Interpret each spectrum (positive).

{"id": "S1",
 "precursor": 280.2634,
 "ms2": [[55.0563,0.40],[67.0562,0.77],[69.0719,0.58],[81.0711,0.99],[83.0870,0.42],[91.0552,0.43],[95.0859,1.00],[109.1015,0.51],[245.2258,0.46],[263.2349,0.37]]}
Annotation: A weak lead: FA 18:2 amide, C18H33NO, [M+H]+. It comes off at 7.6 min.
Annotated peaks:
81.0711 = C6H9+
83.0870 = C6H11+
91.0552 = C7H7+
95.0859 = C7H11+
109.1015 = C8H13+
245.2258 = C18H29+ loss of H2O + NH3
263.2349 = C18H31O+ loss of NH3

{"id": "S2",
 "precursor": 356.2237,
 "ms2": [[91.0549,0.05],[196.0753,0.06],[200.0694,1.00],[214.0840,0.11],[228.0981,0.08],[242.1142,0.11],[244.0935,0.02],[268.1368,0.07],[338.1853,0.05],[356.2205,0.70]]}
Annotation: Best ion formula, uncertain: C22H30NO3+. This scan alone may not settle the call. It comes off at 7.6 min.
Annotated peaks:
91.0549 = C7H7+
196.0753 = C13H10NO+
200.0694 = C12H10NO2+
356.2205 = C22H30NO3+ (precursor)

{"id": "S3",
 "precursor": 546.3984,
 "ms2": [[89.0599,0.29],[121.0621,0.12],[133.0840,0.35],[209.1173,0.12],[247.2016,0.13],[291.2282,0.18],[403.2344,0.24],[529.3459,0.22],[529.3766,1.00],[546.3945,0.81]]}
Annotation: [M+NH4]+ of C29H52O8; a weak lead is CCCCCCCCCc1ccc(OCCOCCOCCOCCOCCOCCOCCO)cc1 or something close to it. This scan alone may not settle the call. It comes off at 7.6 min.
Ranked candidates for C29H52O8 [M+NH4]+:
CCCCCCCCCc1ccc(OCCOCCOCCOCCOCCOCCOCCO)cc1, p=0.33
CCCCCCC(C)(C)c1ccc(OCCOCCOCCOCCOCCOCCOCCO)cc1, p=0.20
CCC(C)CCC(CC)c1ccc(OCCOCCOCCOCCOCCOCCOCCO)cc1, p=0.03
something else, p=0.44
Annotated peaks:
209.1173 = C12H17O3+
403.2344 = C20H35O8+
529.3766 = C29H53O8+ loss of NH3
546.3945 = C29H56NO8+ (precursor)

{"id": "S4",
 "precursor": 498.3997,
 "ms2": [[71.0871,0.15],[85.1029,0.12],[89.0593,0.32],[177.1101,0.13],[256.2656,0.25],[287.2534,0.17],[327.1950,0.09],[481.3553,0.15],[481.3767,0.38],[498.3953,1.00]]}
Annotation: Composition C25H56NO8+; not identified further. This scan alone may not settle the call. It comes off at 7.6 min.

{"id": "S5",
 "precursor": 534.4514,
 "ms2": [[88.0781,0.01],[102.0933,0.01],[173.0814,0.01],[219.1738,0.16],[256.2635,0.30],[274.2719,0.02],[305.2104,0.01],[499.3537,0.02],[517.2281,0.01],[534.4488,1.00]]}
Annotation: Best ion formula, uncertain: C33H60NO4+. It comes off at 7.6 min.
Ranked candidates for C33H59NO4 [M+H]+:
CCCCCCCCCCCCN(CCO)CCOC(=O)CCc1cc(C(C)(C)C)c(O)c(C(C)(C)C)c1 (in silico), p=0.13
something else, p=0.87
Annotated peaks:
219.1738 = C15H23O+
256.2635 = C16H34NO+
274.2719 = C16H36NO2+
534.4488 = C33H60NO4+ (precursor)

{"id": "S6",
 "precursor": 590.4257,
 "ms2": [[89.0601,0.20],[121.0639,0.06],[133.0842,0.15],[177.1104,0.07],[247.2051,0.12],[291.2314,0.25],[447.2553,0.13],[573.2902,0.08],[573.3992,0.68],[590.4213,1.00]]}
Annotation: Likely formula C31H56O9 ([M+NH4]+, ion C31H60NO9+). It comes off at 7.6 min.
Ranked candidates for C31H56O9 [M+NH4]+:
CCCCCCC(C)(C)c1ccc(OCCOCCOCCOCCOCCOCCOCCOCCO)cc1, p=0.19
CCCCCCCCCc1ccc(OCCOCCOCCOCCOCCOCCOCCOCCO)cc1, p=0.18
something else, p=0.63
Annotated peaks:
121.0639 = C8H9O+
247.2051 = C17H27O+
291.2314 = C19H31O2+
447.2553 = C22H39O9+
573.3992 = C31H57O9+ loss of NH3
590.4213 = C31H60NO9+ (precursor)

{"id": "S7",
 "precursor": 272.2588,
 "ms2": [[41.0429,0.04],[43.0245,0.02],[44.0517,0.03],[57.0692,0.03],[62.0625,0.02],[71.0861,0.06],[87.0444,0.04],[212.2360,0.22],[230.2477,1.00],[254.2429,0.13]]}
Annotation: [M+H]+ of C16H33NO2; a weak lead is N-dodecyl-N-(2-hydroxyethyl)acetamide, CCCCCCCCCCCCN(CCO)C(C)=O or something close to it. Class: Carboxylic acids and derivatives. It comes off at 7.6 min.
Ranked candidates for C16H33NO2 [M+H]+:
N-dodecyl-N-(2-hydroxyethyl)acetamide, CCCCCCCCCCCCN(CCO)C(C)=O, p=0.68
something else, p=0.32
Annotated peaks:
71.0861 = C5H11+
87.0444 = C4H7O2+
212.2360 = C14H30N+ loss of C2H4O2
230.2477 = C14H32NO+ loss of C2H2O

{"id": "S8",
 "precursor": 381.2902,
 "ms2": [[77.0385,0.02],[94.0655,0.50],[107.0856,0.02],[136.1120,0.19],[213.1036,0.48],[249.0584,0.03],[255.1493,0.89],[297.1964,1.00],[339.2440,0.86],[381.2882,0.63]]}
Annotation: [M+H]+ of C25H36N2O; a weak lead is 1,3-bis[2,6-di(propan-2-yl)phenyl]urea, CC(C)c1cccc(C(C)C)c1NC(=O)Nc1c(C(C)C)cccc1C(C)C or something close to it. It comes off at 7.7 min.
Ranked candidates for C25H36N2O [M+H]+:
1,3-bis[2,6-di(propan-2-yl)phenyl]urea, CC(C)c1cccc(C(C)C)c1NC(=O)Nc1c(C(C)C)cccc1C(C)C, p=0.37
something else, p=0.63
Annotated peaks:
94.0655 = C6H8N+
136.1120 = C9H14N+
213.1036 = C13H13N2O+
255.1493 = C16H19N2O+
297.1964 = C19H25N2O+ loss of C6H12
339.2440 = C22H31N2O+ loss of C3H6
381.2882 = C25H37N2O+ (precursor)

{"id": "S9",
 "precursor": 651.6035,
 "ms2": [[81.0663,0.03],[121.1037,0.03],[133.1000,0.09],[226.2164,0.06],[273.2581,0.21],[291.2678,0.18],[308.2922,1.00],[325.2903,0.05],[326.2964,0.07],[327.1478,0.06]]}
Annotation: Best ion formula, uncertain: C40H79N2O4+. It comes off at 7.7 min.
Annotated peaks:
133.1000 = C10H13+
226.2164 = C14H28NO+
273.2581 = C20H33+
291.2678 = C20H35O+
308.2922 = C20H38NO+
325.2903 = C24H37+

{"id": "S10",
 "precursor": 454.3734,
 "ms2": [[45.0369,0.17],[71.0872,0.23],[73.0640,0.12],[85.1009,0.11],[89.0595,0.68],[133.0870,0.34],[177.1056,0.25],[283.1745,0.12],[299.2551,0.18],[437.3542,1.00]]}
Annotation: Composition C23H52NO7+; not identified further. This scan alone may not settle the call. Much of the strong signal is not assigned to this ion. It comes off at 7.7 min.

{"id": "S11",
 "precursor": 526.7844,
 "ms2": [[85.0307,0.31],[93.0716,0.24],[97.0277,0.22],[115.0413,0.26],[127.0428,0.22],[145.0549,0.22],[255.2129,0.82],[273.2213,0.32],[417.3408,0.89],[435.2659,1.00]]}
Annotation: Unknown. It comes off at 7.7 min.

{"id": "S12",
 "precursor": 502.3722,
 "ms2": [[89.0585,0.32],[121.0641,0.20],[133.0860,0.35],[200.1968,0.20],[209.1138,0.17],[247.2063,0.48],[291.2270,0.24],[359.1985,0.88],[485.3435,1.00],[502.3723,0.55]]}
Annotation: Likely formula C27H48O7 ([M+NH4]+, ion C27H52NO7+). This scan alone may not settle the call. It comes off at 7.7 min.
Ranked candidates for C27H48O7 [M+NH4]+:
CCCCCCC(C)(C)c1ccc(OCCOCCOCCOCCOCCOCCO)cc1, p=0.36
something else, p=0.64
Annotated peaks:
121.0641 = C8H9O+
247.2063 = C17H27O+
485.3435 = C27H49O7+ loss of NH3
502.3723 = C27H52NO7+ (precursor)

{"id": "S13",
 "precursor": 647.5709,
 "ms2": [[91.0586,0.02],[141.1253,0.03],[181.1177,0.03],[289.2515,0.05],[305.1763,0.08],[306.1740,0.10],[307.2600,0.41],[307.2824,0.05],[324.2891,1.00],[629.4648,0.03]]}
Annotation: Best ion formula, uncertain: C40H75N2O4+. It comes off at 7.7 min.
Annotated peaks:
289.2515 = C20H33O+
305.1763 = C18H25O4+
307.2600 = C15H35N2O4+
324.2891 = C20H38NO2+

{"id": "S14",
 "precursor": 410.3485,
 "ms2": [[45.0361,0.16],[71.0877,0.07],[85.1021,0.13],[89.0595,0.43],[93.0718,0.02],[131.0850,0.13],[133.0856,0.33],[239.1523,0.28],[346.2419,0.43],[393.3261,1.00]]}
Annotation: Composition C21H48NO6+; not identified further. This scan alone may not settle the call. It comes off at 7.7 min.

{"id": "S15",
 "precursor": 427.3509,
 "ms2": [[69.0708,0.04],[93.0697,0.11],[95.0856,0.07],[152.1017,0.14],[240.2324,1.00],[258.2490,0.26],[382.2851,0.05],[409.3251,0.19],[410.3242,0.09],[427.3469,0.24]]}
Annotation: Best ion formula, uncertain: C24H47N2O4+. It comes off at 7.7 min.
Annotated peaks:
93.0697 = C7H9+
95.0856 = C7H11+
240.2324 = C15H30NO+
410.3242 = C24H44NO4+ loss of NH3

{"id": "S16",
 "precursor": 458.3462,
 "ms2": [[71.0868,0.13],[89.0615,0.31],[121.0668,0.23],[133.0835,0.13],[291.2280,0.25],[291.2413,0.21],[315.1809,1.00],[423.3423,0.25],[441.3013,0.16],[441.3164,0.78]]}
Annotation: Best ion formula, uncertain: C25H48NO6+. It comes off at 7.7 min.

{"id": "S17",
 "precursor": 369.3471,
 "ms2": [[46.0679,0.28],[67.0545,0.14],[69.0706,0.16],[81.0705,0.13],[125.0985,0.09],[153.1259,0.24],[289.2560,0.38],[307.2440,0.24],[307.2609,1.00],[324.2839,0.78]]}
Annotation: Composition C22H45N2O2+; not identified further. This scan alone may not settle the call. Much of the strong signal is not assigned to this ion. It comes off at 7.7 min.

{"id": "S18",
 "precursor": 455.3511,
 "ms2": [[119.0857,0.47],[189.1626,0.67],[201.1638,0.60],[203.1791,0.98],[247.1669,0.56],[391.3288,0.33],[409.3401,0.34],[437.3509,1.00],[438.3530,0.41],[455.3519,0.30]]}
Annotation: Composition C30H47O3+; not identified further. Class: Prenol lipids. It comes off at 7.7 min.
Ranked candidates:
3-Hydroxy-11-ursen-28,13-olide, CC1CCC23CCC4(C)C5(C)CCC6C(C)(C)C(O)CCC6(C)C5C=CC4(OC2=O)C3C1C as [M+H]+, p=0.20
Corosolic acid, CC1CCC2(C(=O)O)CCC3(C)C(=CCC4C5(C)CC(O)C(O)C(C)(C)C5CCC43C)C2C1C as [M+H-H2O]+, p=0.05
something else, p=0.75
Annotated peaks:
119.0857 = C9H11+
189.1626 = C14H21+
201.1638 = C15H21+
203.1791 = C15H23+
247.1669 = C16H23O2+
455.3519 = C30H47O3+ (precursor)

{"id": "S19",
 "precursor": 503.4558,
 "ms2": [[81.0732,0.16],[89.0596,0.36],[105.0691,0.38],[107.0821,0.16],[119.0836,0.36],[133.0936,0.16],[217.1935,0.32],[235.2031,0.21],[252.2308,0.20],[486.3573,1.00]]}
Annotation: Best ion formula, uncertain: C32H59N2O2+. Another ion of the same compound would help confirm this. It comes off at 7.7 min.

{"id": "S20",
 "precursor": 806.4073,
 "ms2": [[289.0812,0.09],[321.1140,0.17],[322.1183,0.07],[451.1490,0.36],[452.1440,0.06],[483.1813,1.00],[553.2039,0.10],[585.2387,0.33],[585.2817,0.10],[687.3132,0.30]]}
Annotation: Best ion formula, uncertain: C45H60NO12+. It comes off at 7.7 min.
Annotated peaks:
321.1140 = C20H17O4+
483.1813 = C30H27O6+
553.2039 = C30H33O10+
585.2817 = C36H41O7+
687.3132 = C40H47O10+

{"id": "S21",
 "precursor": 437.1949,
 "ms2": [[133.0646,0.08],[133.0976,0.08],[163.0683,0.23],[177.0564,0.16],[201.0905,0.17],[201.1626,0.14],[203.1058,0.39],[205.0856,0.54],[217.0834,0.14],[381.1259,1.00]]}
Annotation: Best ion formula, uncertain: C26H29O6+. It comes off at 7.7 min.

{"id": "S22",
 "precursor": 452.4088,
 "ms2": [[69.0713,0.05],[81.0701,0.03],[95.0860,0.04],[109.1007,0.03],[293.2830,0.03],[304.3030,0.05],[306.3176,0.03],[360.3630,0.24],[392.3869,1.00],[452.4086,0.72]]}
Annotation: Likely formula C28H53NO3 ([M+H]+, ion C28H54NO3+). It comes off at 7.7 min.
Annotated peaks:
69.0713 = C5H9+
360.3630 = C25H46N+ loss of C3H8O3
392.3869 = C26H50NO+ loss of C2H4O2
452.4086 = C28H54NO3+ (precursor)

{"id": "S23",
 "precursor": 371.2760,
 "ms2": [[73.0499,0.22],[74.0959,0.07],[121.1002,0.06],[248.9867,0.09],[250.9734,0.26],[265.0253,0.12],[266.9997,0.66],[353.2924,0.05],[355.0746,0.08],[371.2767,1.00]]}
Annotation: Likely siloxane background ion. This scan alone may not settle the call. It comes off at 7.8 min.

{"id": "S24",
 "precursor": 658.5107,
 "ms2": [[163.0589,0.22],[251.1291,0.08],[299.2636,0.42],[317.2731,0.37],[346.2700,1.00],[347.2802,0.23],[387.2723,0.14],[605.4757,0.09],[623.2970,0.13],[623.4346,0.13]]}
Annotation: Composition C33H72NO11+; not identified further. This scan alone may not settle the call. It comes off at 7.8 min.
Annotated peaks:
163.0589 = C6H11O5+
251.1291 = C14H19O4+
347.2802 = C19H39O5+

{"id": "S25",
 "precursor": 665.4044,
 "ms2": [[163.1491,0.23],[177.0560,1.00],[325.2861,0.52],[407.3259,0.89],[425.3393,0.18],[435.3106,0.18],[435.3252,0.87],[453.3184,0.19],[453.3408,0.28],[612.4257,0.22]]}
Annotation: Likely formula C40H56O8 ([M+H]+, ion C40H57O8+). It comes off at 7.8 min.
Ranked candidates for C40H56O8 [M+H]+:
3-O-trans-Feruloyleuscaphic acid, COc1cc(C=CC(=O)OC2C(O)CC3(C)C(CCC4(C)C3CC=C3C5C(C(=O)O)(CCC(C)C5(C)O)CCC34C)C2(C)C)ccc1O, p=0.35
COc1ccc(C=CC(=O)OC2C(O)CC3(C)C(CCC4(C)C3CC=C3C5C(C)C(C)CC(C(=O)O)C5C(O)CC34C)C2(C)C)cc1O, p=0.15
something else, p=0.50
Annotated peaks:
163.1491 = C12H19+
177.0560 = C10H9O3+
325.2861 = C24H37+
425.3393 = C29H45O2+
435.3106 = C26H43O5+
435.3252 = C30H43O2+

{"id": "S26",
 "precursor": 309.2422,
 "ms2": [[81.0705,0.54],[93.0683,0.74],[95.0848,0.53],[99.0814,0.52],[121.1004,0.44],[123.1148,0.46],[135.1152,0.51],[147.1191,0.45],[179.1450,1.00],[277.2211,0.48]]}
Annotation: Composition C19H33O3+; not identified further. This scan alone may not settle the call. It comes off at 7.8 min.

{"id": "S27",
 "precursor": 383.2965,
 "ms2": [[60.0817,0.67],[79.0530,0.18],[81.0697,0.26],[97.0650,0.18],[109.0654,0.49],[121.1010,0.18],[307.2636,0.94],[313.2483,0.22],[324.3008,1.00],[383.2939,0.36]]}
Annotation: Best ion formula, uncertain: C26H39O2+. This scan alone may not settle the call. It comes off at 7.8 min.

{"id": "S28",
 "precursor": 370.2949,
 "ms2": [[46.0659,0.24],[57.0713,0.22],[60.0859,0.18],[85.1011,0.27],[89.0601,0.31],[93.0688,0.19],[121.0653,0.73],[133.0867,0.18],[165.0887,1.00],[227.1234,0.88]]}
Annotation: Composition C21H40NO4+; not identified further. This scan alone may not settle the call. Much of the strong signal is not assigned to this ion. It comes off at 7.8 min.

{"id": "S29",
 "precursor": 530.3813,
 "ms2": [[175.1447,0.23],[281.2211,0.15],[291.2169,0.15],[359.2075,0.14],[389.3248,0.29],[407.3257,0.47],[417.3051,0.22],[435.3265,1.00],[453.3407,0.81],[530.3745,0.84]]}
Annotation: Unknown. It comes off at 7.8 min.

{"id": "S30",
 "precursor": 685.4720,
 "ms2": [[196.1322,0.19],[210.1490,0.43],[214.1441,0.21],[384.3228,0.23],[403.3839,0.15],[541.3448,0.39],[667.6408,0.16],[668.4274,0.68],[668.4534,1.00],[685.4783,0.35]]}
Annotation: [M+NH4]+ of C35H61N3O9; probably Enniatin A1, CCC(C)C1C(=O)OC(C(C)C)C(=O)N(C)C(C(C)CC)C(=O)OC(C(C)C)C(=O)N(C)C(C(C)C)C(=O)OC(C(C)C)C(=O)N1C or a near isomer. Class: Peptidomimetics. It comes off at 7.8 min.
Ranked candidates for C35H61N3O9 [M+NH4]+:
Enniatin A1, CCC(C)C1C(=O)OC(C(C)C)C(=O)N(C)C(C(C)CC)C(=O)OC(C(C)C)C(=O)N(C)C(C(C)C)C(=O)OC(C(C)C)C(=O)N1C, p=0.07
CCC(C)C1OC(=O)C(C(C)C)N(C)C(=O)C(C(C)C)OC(=O)C(CC(C)C)N(C)C(=O)C(C(C)C)OC(=O)C(C(C)C)N(C)C1=O, p=0.06
CCC(C)C1C(=O)OC(C(C)C)C(=O)N(C)C(CC(C)C)C(=O)OC(C(C)C)C(=O)N(C)C(C(C)C)C(=O)OC(C(C)C)C(=O)N1C, p=0.03
something else, p=0.84
Annotated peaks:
196.1322 = C11H18NO2+
210.1490 = C12H20NO2+
214.1441 = C11H20NO3+
541.3448 = C28H49N2O8+
668.4534 = C35H62N3O9+ loss of NH3
685.4783 = C35H65N4O9+ (precursor)

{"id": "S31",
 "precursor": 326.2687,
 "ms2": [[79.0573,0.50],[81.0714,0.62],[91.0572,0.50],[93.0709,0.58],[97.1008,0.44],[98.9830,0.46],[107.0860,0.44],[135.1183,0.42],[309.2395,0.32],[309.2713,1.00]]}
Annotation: Composition C19H36NO3+; not identified further. It comes off at 7.8 min.
Annotated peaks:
93.0709 = C7H9+
97.1008 = C7H13+
107.0860 = C8H11+
135.1183 = C10H15+
309.2395 = C19H33O3+ loss of NH3

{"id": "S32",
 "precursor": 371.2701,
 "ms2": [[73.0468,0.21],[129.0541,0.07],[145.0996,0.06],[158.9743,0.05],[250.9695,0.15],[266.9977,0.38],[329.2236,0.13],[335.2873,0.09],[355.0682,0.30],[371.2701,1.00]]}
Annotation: Likely siloxane background ion. This scan alone may not settle the call. It comes off at 7.8 min.

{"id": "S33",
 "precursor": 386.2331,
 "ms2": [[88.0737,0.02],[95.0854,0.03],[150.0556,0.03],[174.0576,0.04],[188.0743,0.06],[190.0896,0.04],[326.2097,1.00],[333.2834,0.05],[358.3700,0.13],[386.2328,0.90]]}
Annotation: Best ion formula, uncertain: C23H32NO4+. It comes off at 7.8 min.
Annotated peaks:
326.2097 = C21H28NO2+ loss of C2H4O2
386.2328 = C23H32NO4+ (precursor)

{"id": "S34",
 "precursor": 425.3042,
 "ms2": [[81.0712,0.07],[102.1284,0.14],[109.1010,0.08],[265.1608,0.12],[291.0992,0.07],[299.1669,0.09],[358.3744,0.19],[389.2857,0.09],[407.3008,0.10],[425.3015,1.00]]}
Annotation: Best ion formula, uncertain: C28H41O3+. Another ion of the same compound would help confirm this. It comes off at 7.8 min.

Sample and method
Source given for the study: unidentified soil organisms
Mass spectrometer: TripleTOF 5600
Material: soil
Method: positive mode, TripleTOF 5600
Title: Nitrogen deposition soil samples
MassIVE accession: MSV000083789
